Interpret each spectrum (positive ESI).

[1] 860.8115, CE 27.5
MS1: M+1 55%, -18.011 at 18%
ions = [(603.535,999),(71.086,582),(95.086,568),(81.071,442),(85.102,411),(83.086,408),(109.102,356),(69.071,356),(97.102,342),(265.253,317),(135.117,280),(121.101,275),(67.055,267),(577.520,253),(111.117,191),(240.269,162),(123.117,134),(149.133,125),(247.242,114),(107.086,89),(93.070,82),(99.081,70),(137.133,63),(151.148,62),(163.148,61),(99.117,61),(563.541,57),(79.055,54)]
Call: C55H106NO5+; most likely C55H102O5 as [M+NH4]+. No structure assigned. Retention time: 1354 s.
Assigned peaks: m/z 603.535 C39H71O4+ | m/z 577.520 C37H69O4+ | m/z 563.541 C37H71O3+ | m/z 247.242 C18H31+ | m/z 163.148 C12H19+ | m/z 151.148 C11H19+ | m/z 137.133 C10H17+ | m/z 111.117 C8H15+ | m/z 109.102 C8H13+ | m/z 107.086 C8H11+ | m/z 99.117 C7H15+ | m/z 99.081 C6H11O+ | m/z 97.102 C7H13+ | m/z 95.086 C7H11+ | m/z 93.070 C7H9+ | m/z 85.102 C6H13+ | m/z 83.086 C6H11+ | m/z 81.071 C6H9+ | m/z 79.055 C6H7+ | m/z 71.086 C5H11+ | m/z 69.071 C5H9+ | m/z 67.055 C5H7+

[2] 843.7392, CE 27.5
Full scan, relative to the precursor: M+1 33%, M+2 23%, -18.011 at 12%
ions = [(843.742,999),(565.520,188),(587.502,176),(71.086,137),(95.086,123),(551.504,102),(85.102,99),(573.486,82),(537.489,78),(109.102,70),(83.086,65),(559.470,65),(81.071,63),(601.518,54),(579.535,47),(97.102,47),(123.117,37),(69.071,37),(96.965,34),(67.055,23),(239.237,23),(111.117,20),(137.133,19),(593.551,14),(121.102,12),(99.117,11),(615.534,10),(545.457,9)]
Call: Ion formula probably C52H100NaO6+. Retention time: 1354 s.
Assigned peaks: m/z 843.742 C52H100NaO6+ (precursor) | m/z 615.534 C38H72NaO4+ | m/z 601.518 C37H70NaO4+ | m/z 587.502 C36H68NaO4+ | m/z 579.535 C35H72NaO4+ | m/z 573.486 C35H66NaO4+ | m/z 559.470 C34H64NaO4+ | m/z 545.457 C33H62NaO4+ | m/z 239.237 C16H31O+ | m/z 137.133 C10H17+ | m/z 111.117 C8H15+ | m/z 109.102 C8H13+ | m/z 99.117 C7H15+ | m/z 97.102 C7H13+ | m/z 95.086 C7H11+ | m/z 85.102 C6H13+ | m/z 83.086 C6H11+ | m/z 81.071 C6H9+ | m/z 71.086 C5H11+ | m/z 69.071 C5H9+ | m/z 67.055 C5H7+

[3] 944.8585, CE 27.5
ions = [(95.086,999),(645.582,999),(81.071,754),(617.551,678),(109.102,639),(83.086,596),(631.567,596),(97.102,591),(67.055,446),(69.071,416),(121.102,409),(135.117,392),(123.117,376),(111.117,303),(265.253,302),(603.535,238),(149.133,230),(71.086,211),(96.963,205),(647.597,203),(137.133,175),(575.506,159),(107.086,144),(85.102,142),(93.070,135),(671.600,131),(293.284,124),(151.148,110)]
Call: Ion formula probably C60H112NO6+. Retention time: 1356 s.

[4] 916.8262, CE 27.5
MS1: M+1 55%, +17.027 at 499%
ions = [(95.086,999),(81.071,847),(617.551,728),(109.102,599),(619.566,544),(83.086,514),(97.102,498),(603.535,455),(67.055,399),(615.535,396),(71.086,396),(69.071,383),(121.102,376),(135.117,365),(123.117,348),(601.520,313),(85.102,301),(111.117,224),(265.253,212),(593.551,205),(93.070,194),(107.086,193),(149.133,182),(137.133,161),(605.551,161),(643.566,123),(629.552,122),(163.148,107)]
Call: By mass alone: 163.148 C12H19+, 137.133 C10H17+, 111.117 C8H15+, 109.102 C8H13+, 107.086 C8H11+, 97.102 C7H13+, 95.086 C7H11+, 93.070 C7H9+, 85.102 C6H13+, 83.086 C6H11+, 81.071 C6H9+, 71.086 C5H11+, 69.071 C5H9+, 67.055 C5H7+. Retention time: 1358 s.

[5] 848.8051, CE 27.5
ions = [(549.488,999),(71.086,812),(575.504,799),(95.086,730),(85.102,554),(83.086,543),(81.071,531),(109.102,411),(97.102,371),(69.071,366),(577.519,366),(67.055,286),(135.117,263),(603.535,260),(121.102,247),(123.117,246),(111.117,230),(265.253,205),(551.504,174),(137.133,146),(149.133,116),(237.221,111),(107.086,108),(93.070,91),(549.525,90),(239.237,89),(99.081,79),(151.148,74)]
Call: Ion formula probably C54H106NO5+. The spectrum may be mixed. Retention time: 1359 s.
Assigned peaks: m/z 551.504 C35H67O4+ | m/z 549.525 C36H69O3+ | m/z 549.488 C35H65O4+ | m/z 265.253 C18H33O+ | m/z 239.237 C16H31O+ | m/z 237.221 C16H29O+ | m/z 151.148 C11H19+ | m/z 137.133 C10H17+ | m/z 111.117 C8H15+ | m/z 109.102 C8H13+ | m/z 107.086 C8H11+ | m/z 99.081 C6H11O+ | m/z 97.102 C7H13+ | m/z 95.086 C7H11+ | m/z 93.070 C7H9+ | m/z 85.102 C6H13+ | m/z 83.086 C6H11+ | m/z 81.071 C6H9+ | m/z 71.086 C5H11+ | m/z 69.071 C5H9+ | m/z 67.055 C5H7+

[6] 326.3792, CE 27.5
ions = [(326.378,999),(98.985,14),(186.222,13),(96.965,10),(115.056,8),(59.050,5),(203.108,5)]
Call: Ion formula probably C22H48N+. Retention time: 1359 s.

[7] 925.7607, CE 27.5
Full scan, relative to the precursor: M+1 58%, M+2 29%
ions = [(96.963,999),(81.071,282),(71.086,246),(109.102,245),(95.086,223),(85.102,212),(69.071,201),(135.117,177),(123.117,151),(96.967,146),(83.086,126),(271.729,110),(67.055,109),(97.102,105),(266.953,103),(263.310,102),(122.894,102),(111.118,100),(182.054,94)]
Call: Composition C57H106KO6+; not identified further. Likely class: Glycerolipids. This ion alone may not settle the call. Retention time: 1360 s.
Assigned peaks: m/z 111.118 C8H15+ | m/z 109.102 C8H13+ | m/z 97.102 C7H13+ | m/z 95.086 C7H11+ | m/z 85.102 C6H13+ | m/z 83.086 C6H11+ | m/z 81.071 C6H9+ | m/z 71.086 C5H11+ | m/z 69.071 C5H9+ | m/z 67.055 C5H7+

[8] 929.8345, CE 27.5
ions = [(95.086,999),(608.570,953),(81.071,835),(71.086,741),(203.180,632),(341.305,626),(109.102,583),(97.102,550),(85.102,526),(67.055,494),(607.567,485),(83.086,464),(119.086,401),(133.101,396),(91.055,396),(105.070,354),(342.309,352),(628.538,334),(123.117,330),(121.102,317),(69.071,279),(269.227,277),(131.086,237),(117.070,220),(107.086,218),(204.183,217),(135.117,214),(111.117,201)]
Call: Ion formula probably C59H110NO6+. Retention time: 1361 s.

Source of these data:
Species: Homo sapiens
Mass spectrometer: Thermo Q Exactive Orbitrap
Clinical group: healthy
Extract: hexane phase (neutral lipids)
Material: adipose tissue
Run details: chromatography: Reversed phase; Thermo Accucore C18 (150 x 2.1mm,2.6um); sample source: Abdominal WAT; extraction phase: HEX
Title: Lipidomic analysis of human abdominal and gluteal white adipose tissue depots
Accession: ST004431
